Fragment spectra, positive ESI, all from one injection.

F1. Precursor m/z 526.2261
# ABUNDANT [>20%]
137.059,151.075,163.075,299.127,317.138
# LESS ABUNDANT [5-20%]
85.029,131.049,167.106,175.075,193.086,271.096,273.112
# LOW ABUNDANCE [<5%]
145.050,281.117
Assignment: [M+NH4]+ of C25H32O11; a weak lead is 4,7'-Epoxy-3'-methoxy-4',5,9,9'-lignanetetrol 9'-glucoside, COc1cc(C2Oc3c(O)cc(CCCO)cc3C2COC2OC(CO)C(O)C(O)C2O)ccc1O or something close to it. (p = 0.52). Eluted at 3.8 min.
Ranked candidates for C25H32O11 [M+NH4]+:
  0.28 4,7'-Epoxy-3'-methoxy-4',5,9,9'-lignanetetrol 9'-glucoside, COc1cc(C2Oc3c(O)cc(CCCO)cc3C2COC2OC(CO)C(O)C(O)C2O)ccc1O
  0.04 Massonianoside D, COc1cc(C2Oc3c(O)cc(CCCO)cc3C2CO)ccc1OC1OC(CO)C(O)C(O)C1O
  0.68 none of these
Peak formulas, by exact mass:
  85.029 C4H5O2+
  131.049 C9H7O+
  137.059 C8H9O2+
  151.075 C9H11O2+
  163.075 C10H11O2+
  167.106 C10H15O2+
  175.075 C11H11O2+
  193.086 C11H13O3+
  271.096 C16H15O4+
  273.112 C16H17O4+
  281.117 C18H17O3+
  299.127 C18H19O4+
  317.138 C18H21O5+

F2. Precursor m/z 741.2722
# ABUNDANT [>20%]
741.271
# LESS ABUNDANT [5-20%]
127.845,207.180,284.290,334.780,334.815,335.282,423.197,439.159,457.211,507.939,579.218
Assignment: Best ion formula, uncertain: C36H46NaO15+. This ion alone may not settle the call. Eluted at 4.3 min.

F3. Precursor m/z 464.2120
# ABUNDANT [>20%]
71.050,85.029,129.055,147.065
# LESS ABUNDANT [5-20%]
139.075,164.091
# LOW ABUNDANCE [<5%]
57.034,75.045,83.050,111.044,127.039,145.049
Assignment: [M+NH4]+ of C20H30O11; a weak lead is CC1OC(OCC2OC(OCCc3ccc(O)cc3)C(O)C(O)C2O)C(O)C(O)C1O or something close to it. Class: Organooxygen compounds. (p = 0.51). Eluted at 4.2 min.
Ranked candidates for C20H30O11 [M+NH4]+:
  0.08 crosatoside B, CC1OC(OC2C(OCCc3ccc(O)cc3)OC(CO)C(O)C2O)C(O)C(O)C1O
  0.07 CC1OC(OCC2OC(Oc3ccc(CCO)cc3)C(O)C(O)C2O)C(O)C(O)C1O
  0.05 CC1OC(OCC2OC(OCCc3ccc(O)cc3)C(O)C(O)C2O)C(O)C(O)C1O
  0.80 none of these
Peak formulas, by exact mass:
  57.034 C3H5O+
  71.050 C4H7O+
  75.045 C3H7O2+
  85.029 C4H5O2+
  111.044 C6H7O2+
  127.039 C6H7O3+
  129.055 C6H9O3+
  139.075 C8H11O2+
  145.049 C6H9O4+
  147.065 C6H11O4+
  164.091 C6H14NO4+

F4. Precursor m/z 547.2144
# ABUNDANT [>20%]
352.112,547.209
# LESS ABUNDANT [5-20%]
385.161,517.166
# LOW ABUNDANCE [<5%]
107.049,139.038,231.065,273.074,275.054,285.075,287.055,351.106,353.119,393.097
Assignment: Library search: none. No formula scored well. Mass differences fit C6H10O5 to 385.161. Small ions: 107.049 C7H7O+. Eluted at 4.3 min.

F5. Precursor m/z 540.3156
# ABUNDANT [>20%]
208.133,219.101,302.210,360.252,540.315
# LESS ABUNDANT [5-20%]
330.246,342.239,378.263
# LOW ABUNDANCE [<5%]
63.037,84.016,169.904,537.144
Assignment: Ion C28H46NO9+, likely [M+H]+ of C28H45NO9; structure open. (p = 0.71). Eluted at 3.6 min.
Peak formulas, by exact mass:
  208.133 C12H18NO2+
  219.101 C13H15O3+
  302.210 C19H28NO2+
  360.252 C22H34NO3+
  378.263 C22H36NO4+
  540.315 C28H46NO9+ precursor

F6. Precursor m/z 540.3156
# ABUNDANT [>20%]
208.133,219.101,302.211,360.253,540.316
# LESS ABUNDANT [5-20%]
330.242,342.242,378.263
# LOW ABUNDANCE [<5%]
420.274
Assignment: Ion C28H46NO9+, likely [M+H]+ of C28H45NO9; structure open. (p = 0.71). Eluted at 3.6 min.
Peak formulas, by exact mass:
  208.133 C12H18NO2+
  219.101 C13H15O3+
  302.211 C19H28NO2+
  330.242 C21H32NO2+
  342.242 C22H32NO2+
  360.253 C22H34NO3+
  378.263 C22H36NO4+
  540.316 C28H46NO9+ precursor

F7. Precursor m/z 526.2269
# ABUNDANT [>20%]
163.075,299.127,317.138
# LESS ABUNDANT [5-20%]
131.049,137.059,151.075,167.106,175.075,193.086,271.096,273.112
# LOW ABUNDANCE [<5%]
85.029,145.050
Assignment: [M+NH4]+ of C25H32O11; a weak lead is 4,7'-Epoxy-3'-methoxy-4',5,9,9'-lignanetetrol 9'-glucoside, COc1cc(C2Oc3c(O)cc(CCCO)cc3C2COC2OC(CO)C(O)C(O)C2O)ccc1O or something close to it. (p = 0.52). Eluted at 3.8 min.
Ranked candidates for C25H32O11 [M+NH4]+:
  0.28 4,7'-Epoxy-3'-methoxy-4',5,9,9'-lignanetetrol 9'-glucoside, COc1cc(C2Oc3c(O)cc(CCCO)cc3C2COC2OC(CO)C(O)C(O)C2O)ccc1O
  0.04 Massonianoside D, COc1cc(C2Oc3c(O)cc(CCCO)cc3C2CO)ccc1OC1OC(CO)C(O)C(O)C1O
  0.68 none of these
Peak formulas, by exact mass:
  131.049 C9H7O+
  137.059 C8H9O2+
  145.050 C6H9O4+
  151.075 C9H11O2+
  163.075 C10H11O2+
  167.106 C10H15O2+
  175.075 C11H11O2+
  193.086 C11H13O3+
  271.096 C16H15O4+
  273.112 C16H17O4+
  299.127 C18H19O4+
  317.138 C18H21O5+

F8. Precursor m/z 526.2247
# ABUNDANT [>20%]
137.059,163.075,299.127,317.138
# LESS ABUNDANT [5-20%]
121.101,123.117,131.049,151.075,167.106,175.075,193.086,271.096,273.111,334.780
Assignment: [M+NH4]+ of C25H32O11; a weak lead is 4,7'-Epoxy-3'-methoxy-4',5,9,9'-lignanetetrol 9'-glucoside, COc1cc(C2Oc3c(O)cc(CCCO)cc3C2COC2OC(CO)C(O)C(O)C2O)ccc1O or something close to it. Class: 2-arylbenzofuran flavonoids. (p = 0.52). Eluted at 3.9 min.
Ranked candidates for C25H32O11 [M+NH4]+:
  0.28 4,7'-Epoxy-3'-methoxy-4',5,9,9'-lignanetetrol 9'-glucoside, COc1cc(C2Oc3c(O)cc(CCCO)cc3C2COC2OC(CO)C(O)C(O)C2O)ccc1O
  0.04 Massonianoside D, COc1cc(C2Oc3c(O)cc(CCCO)cc3C2CO)ccc1OC1OC(CO)C(O)C(O)C1O
  0.68 none of these
Peak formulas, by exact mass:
  121.101 C9H13+
  123.117 C9H15+
  131.049 C9H7O+
  137.059 C8H9O2+
  151.075 C9H11O2+
  163.075 C10H11O2+
  167.106 C10H15O2+
  175.075 C11H11O2+
  193.086 C11H13O3+
  271.096 C16H15O4+
  299.127 C18H19O4+
  317.138 C18H21O5+

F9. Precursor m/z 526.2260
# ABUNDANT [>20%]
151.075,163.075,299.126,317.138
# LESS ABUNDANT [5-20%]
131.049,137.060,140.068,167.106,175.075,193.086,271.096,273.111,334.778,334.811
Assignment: [M+NH4]+ of C25H32O11; a weak lead is 4,7'-Epoxy-3'-methoxy-4',5,9,9'-lignanetetrol 9'-glucoside, COc1cc(C2Oc3c(O)cc(CCCO)cc3C2COC2OC(CO)C(O)C(O)C2O)ccc1O or something close to it. Class: 2-arylbenzofuran flavonoids. (p = 0.52). Eluted at 3.9 min.
Ranked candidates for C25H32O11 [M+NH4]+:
  0.28 4,7'-Epoxy-3'-methoxy-4',5,9,9'-lignanetetrol 9'-glucoside, COc1cc(C2Oc3c(O)cc(CCCO)cc3C2COC2OC(CO)C(O)C(O)C2O)ccc1O
  0.04 Massonianoside D, COc1cc(C2Oc3c(O)cc(CCCO)cc3C2CO)ccc1OC1OC(CO)C(O)C(O)C1O
  0.68 none of these
Peak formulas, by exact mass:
  131.049 C9H7O+
  137.060 C8H9O2+
  151.075 C9H11O2+
  163.075 C10H11O2+
  167.106 C10H15O2+
  175.075 C11H11O2+
  193.086 C11H13O3+
  271.096 C16H15O4+
  273.111 C16H17O4+
  317.138 C18H21O5+

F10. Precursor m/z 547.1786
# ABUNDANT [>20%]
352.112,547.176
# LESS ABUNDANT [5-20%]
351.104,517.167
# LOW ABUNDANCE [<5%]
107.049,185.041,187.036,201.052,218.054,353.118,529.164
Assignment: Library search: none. Candidate ion formulas, none certain: C22H31N2O14+ (score 0.15, explains 77%). Mass differences fit CH2O to 517.167. Eluted at 4.4 min.

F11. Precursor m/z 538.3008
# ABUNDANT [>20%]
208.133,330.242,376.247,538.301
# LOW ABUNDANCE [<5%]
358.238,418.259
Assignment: Best ion formula, uncertain: C28H44NO9+. (p = 0.71). Eluted at 4.4 min.
Peak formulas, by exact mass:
  208.133 C12H18NO2+
  330.242 C21H32NO2+
  358.238 C22H32NO3+
  376.247 C22H34NO4+
  538.301 C28H44NO9+ precursor

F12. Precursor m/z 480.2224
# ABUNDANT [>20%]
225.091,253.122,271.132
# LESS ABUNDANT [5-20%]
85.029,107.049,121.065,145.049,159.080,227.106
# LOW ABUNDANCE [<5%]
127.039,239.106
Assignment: Ion C24H34NO9+, likely [M+NH4]+ of C24H30O9; structure open. (p = 0.86). Eluted at 4.5 min.
Ranked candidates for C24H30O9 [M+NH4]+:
  0.09 OCCCc1ccc2c(c1)C(CO)C(c1ccc(OC3OC(CO)C(O)C(O)C3O)cc1)O2
  0.05 OCCCc1ccc2c(c1)C(COC1OC(CO)C(O)C(O)C1O)C(c1ccc(O)cc1)O2 (in silico)
  0.86 none of these
Peak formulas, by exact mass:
  85.029 C4H5O2+
  107.049 C7H7O+
  121.065 C8H9O+
  145.049 C6H9O4+
  159.080 C11H11O+
  225.091 C15H13O2+
  227.106 C15H15O2+
  253.122 C17H17O2+
  271.132 C17H19O3+

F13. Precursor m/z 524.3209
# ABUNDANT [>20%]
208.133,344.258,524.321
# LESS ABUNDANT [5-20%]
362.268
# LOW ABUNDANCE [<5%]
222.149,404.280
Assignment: Ion C28H46NO8+, likely [M+H]+ of C28H45NO8; structure open. (p = 0.73). Eluted at 3.7 min.
Peak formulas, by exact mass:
  208.133 C12H18NO2+
  344.258 C22H34NO2+
  362.268 C22H36NO3+
  524.321 C28H46NO8+ precursor

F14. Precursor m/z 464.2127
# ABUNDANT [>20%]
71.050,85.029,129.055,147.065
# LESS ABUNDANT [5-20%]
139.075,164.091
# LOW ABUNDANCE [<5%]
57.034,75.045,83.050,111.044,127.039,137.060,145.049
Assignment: [M+NH4]+ of C20H30O11; a weak lead is CC1OC(OCC2OC(OCCc3ccc(O)cc3)C(O)C(O)C2O)C(O)C(O)C1O or something close to it. Class: Organooxygen compounds. (p = 0.51). Eluted at 4.2 min.
Ranked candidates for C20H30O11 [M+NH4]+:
  0.08 crosatoside B, CC1OC(OC2C(OCCc3ccc(O)cc3)OC(CO)C(O)C2O)C(O)C(O)C1O
  0.07 CC1OC(OCC2OC(Oc3ccc(CCO)cc3)C(O)C(O)C2O)C(O)C(O)C1O
  0.05 CC1OC(OCC2OC(OCCc3ccc(O)cc3)C(O)C(O)C2O)C(O)C(O)C1O
  0.80 none of these
Peak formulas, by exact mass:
  71.050 C4H7O+
  83.050 C5H7O+
  85.029 C4H5O2+
  111.044 C6H7O2+
  127.039 C6H7O3+
  129.055 C6H9O3+
  139.075 C8H11O2+
  145.049 C6H9O4+
  147.065 C6H11O4+
  164.091 C6H14NO4+

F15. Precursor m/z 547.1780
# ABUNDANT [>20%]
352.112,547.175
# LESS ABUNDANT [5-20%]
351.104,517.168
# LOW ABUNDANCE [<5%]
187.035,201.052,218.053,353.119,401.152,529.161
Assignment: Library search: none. Candidate ion formulas, none certain: C22H31N2O14+ (score 0.24, explains 83%). Mass differences fit CH2O to 517.168. Eluted at 4.4 min.

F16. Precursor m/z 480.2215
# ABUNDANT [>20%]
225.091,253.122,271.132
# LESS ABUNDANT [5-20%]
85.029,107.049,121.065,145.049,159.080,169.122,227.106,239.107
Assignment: Ion C24H34NO9+, likely [M+NH4]+ of C24H30O9; structure open. (p = 0.86). Eluted at 4.5 min.
Ranked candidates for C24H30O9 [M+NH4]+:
  0.09 OCCCc1ccc2c(c1)C(CO)C(c1ccc(OC3OC(CO)C(O)C(O)C3O)cc1)O2
  0.05 OCCCc1ccc2c(c1)C(COC1OC(CO)C(O)C(O)C1O)C(c1ccc(O)cc1)O2 (in silico)
  0.86 none of these
Peak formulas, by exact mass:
  85.029 C4H5O2+
  107.049 C7H7O+
  121.065 C8H9O+
  145.049 C6H9O4+
  159.080 C11H11O+
  169.122 C10H17O2+
  225.091 C15H13O2+
  227.106 C15H15O2+
  239.107 C16H15O2+
  253.122 C17H17O2+
  271.132 C17H19O3+

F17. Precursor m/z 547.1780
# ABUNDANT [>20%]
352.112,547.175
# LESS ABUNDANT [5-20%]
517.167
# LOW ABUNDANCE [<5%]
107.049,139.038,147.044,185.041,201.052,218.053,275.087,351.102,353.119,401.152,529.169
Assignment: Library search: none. Candidate ion formulas, none certain: C22H31N2O14+ (score 0.43, explains 78%). Mass differences fit CH2O to 517.167. Eluted at 4.4 min.

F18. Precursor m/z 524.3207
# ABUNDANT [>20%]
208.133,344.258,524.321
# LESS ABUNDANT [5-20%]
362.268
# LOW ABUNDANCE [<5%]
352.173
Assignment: Ion C28H46NO8+, likely [M+H]+ of C28H45NO8; structure open. (p = 0.73). Eluted at 3.7 min.
Peak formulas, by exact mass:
  208.133 C12H18NO2+
  344.258 C22H34NO2+
  362.268 C22H36NO3+
  524.321 C28H46NO8+ precursor

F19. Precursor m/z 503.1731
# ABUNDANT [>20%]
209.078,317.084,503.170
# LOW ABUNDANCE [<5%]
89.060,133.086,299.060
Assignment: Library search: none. Candidate ion formulas, none certain: C20H32NaO13+ (score 0.79, explains 79%). Top candidate: [M+Na]+ of C20H32O13. Under C20H32NaO13+: main product ions: 317.084 C11H18NaO9+, 209.078 C9H14NaO4+. Eluted at 4.1 min.

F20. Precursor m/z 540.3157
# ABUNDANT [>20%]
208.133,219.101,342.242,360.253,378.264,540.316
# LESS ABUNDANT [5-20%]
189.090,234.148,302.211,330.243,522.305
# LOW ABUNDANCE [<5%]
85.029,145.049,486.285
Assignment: Ion C28H46NO9+, likely [M+H]+ of C28H45NO9; structure open. (p = 0.71). Eluted at 3.8 min.
Peak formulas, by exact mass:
  189.090 C12H13O2+
  208.133 C12H18NO2+
  219.101 C13H15O3+
  234.148 C14H20NO2+
  302.211 C19H28NO2+
  330.243 C21H32NO2+
  342.242 C22H32NO2+
  360.253 C22H34NO3+
  378.264 C22H36NO4+
  486.285 C28H40NO6+
  522.305 C28H44NO8+
  540.316 C28H46NO9+ precursor

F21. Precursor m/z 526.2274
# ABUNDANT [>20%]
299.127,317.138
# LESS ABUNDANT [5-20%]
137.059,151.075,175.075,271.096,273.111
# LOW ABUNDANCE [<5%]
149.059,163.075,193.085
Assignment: [M+NH4]+ of C25H32O11; a weak lead is 4,7'-Epoxy-3'-methoxy-4',5,9,9'-lignanetetrol 9'-glucoside, COc1cc(C2Oc3c(O)cc(CCCO)cc3C2COC2OC(CO)C(O)C(O)C2O)ccc1O or something close to it. Class: 2-arylbenzofuran flavonoids. (p = 0.52). Eluted at 4.1 min.
Ranked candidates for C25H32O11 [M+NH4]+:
  0.28 4,7'-Epoxy-3'-methoxy-4',5,9,9'-lignanetetrol 9'-glucoside, COc1cc(C2Oc3c(O)cc(CCCO)cc3C2COC2OC(CO)C(O)C(O)C2O)ccc1O
  0.04 Massonianoside D, COc1cc(C2Oc3c(O)cc(CCCO)cc3C2CO)ccc1OC1OC(CO)C(O)C(O)C1O
  0.68 none of these
Peak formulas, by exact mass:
  137.059 C8H9O2+
  151.075 C9H11O2+
  175.075 C11H11O2+
  271.096 C16H15O4+
  273.111 C16H17O4+
  299.127 C18H19O4+
  317.138 C18H21O5+

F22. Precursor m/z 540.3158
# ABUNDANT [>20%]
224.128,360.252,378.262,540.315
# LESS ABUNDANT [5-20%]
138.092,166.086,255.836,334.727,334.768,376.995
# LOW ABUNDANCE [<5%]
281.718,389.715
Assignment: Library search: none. Candidate ion formulas, none certain: C28H46NO9+ (score 0.37, explains 64%). Mass differences fit C6H10O5 to 378.262, C6H12O6 to 360.252. Small ions: 138.092 C8H12NO+. Eluted at 3.0 min.

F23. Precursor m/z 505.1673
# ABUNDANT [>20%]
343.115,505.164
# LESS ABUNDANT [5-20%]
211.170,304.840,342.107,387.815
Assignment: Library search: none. Candidate ion formulas, none certain: C23H30NaO11+ (score 0.19, explains 71%). Mass differences fit C6H10O5 to 343.115. Eluted at 4.3 min.

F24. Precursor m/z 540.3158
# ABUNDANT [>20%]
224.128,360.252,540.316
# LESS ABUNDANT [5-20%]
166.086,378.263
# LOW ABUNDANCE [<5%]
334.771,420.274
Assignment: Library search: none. Candidate ion formulas, none certain: C28H46NO9+ (score 0.88, explains 88%). Under C28H46NO9+: fragments: 378.263 C22H36NO4+, 360.252 C22H34NO3+, 224.128 C12H18NO3+, 166.086 C9H12NO2+. Mass differences fit C6H10O5 to 378.263, C6H12O6 to 360.252. Eluted at 2.9 min.

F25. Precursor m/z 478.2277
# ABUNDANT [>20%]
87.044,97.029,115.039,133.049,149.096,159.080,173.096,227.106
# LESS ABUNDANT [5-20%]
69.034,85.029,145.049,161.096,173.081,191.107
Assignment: [M+NH4]+ of C21H32O11; a weak lead is CC(CCc1ccc(O)cc1)OC1OC(COC2OCC(O)(CO)C2O)C(O)C(O)C1O or something close to it. (p = 0.53). Eluted at 4.1 min.
Peak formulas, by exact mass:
  69.034 C4H5O+
  85.029 C4H5O2+
  87.044 C4H7O2+
  97.029 C5H5O2+
  115.039 C5H7O3+
  133.049 C5H9O4+
  145.049 C6H9O4+
  149.096 C10H13O+
  159.080 C11H11O+
  161.096 C11H13O+
  173.081 C8H13O4+
  173.096 C12H13O+
  191.107 C12H15O2+
  227.106 C15H15O2+

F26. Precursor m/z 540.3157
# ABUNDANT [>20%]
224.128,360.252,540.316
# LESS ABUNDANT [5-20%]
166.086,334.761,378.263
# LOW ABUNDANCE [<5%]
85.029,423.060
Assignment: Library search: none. Candidate ion formulas, none certain: C28H46NO9+ (score 0.89, explains 65%). Top candidate: [M+H]+ of C28H45NO9. Under C28H46NO9+: fragment formulas: 378.263 C22H36NO4+, 360.252 C22H34NO3+, 224.128 C12H18NO3+, 166.086 C9H12NO2+. Mass differences fit C6H10O5 to 378.263, C6H12O6 to 360.252. Eluted at 2.9 min.

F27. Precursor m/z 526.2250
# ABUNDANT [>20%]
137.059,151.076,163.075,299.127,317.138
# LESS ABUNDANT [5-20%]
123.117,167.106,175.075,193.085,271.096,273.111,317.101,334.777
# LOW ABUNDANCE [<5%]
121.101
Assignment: [M+NH4]+ of C25H32O11; a weak lead is 4,7'-Epoxy-3'-methoxy-4',5,9,9'-lignanetetrol 9'-glucoside, COc1cc(C2Oc3c(O)cc(CCCO)cc3C2COC2OC(CO)C(O)C(O)C2O)ccc1O or something close to it. Class: 2-arylbenzofuran flavonoids. (p = 0.52). Eluted at 3.9 min.
Ranked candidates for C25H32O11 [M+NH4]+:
  0.28 4,7'-Epoxy-3'-methoxy-4',5,9,9'-lignanetetrol 9'-glucoside, COc1cc(C2Oc3c(O)cc(CCCO)cc3C2COC2OC(CO)C(O)C(O)C2O)ccc1O
  0.04 Massonianoside D, COc1cc(C2Oc3c(O)cc(CCCO)cc3C2CO)ccc1OC1OC(CO)C(O)C(O)C1O
  0.68 none of these
Peak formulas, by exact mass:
  121.101 C9H13+
  123.117 C9H15+
  137.059 C8H9O2+
  151.076 C9H11O2+
  163.075 C10H11O2+
  167.106 C10H15O2+
  175.075 C11H11O2+
  193.085 C11H13O3+
  271.096 C16H15O4+
  273.111 C16H17O4+
  299.127 C18H19O4+
  317.101 C17H17O6+
  317.138 C18H21O5+

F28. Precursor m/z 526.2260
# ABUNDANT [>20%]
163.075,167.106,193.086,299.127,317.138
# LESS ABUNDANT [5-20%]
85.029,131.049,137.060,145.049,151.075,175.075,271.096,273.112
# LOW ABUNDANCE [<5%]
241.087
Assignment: [M+NH4]+ of C25H32O11; a weak lead is 4,7'-Epoxy-3'-methoxy-4',5,9,9'-lignanetetrol 9'-glucoside, COc1cc(C2Oc3c(O)cc(CCCO)cc3C2COC2OC(CO)C(O)C(O)C2O)ccc1O or something close to it. Class: 2-arylbenzofuran flavonoids. (p = 0.52). Eluted at 3.8 min.
Ranked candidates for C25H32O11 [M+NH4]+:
  0.28 4,7'-Epoxy-3'-methoxy-4',5,9,9'-lignanetetrol 9'-glucoside, COc1cc(C2Oc3c(O)cc(CCCO)cc3C2COC2OC(CO)C(O)C(O)C2O)ccc1O
  0.04 Massonianoside D, COc1cc(C2Oc3c(O)cc(CCCO)cc3C2CO)ccc1OC1OC(CO)C(O)C(O)C1O
  0.68 none of these
Peak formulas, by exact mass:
  85.029 C4H5O2+
  131.049 C9H7O+
  137.060 C8H9O2+
  145.049 C6H9O4+
  151.075 C9H11O2+
  163.075 C10H11O2+
  167.106 C10H15O2+
  175.075 C11H11O2+
  193.086 C11H13O3+
  271.096 C16H15O4+
  273.112 C16H17O4+
  299.127 C18H19O4+
  317.138 C18H21O5+

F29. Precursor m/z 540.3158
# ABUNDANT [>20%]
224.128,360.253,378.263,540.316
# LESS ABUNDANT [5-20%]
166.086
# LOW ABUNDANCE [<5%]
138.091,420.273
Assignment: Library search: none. Candidate ion formulas, none certain: C28H46NO9+ (score 0.87, explains 94%). Under C28H46NO9+: fragments: 378.263 C22H36NO4+, 360.253 C22H34NO3+, 224.128 C12H18NO3+, 166.086 C9H12NO2+. Mass differences fit C6H10O5 to 378.263, C6H12O6 to 360.253. Eluted at 2.9 min.

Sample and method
Organism: Thuja occidentalis
Acquired on: Orbitrap Fusion
This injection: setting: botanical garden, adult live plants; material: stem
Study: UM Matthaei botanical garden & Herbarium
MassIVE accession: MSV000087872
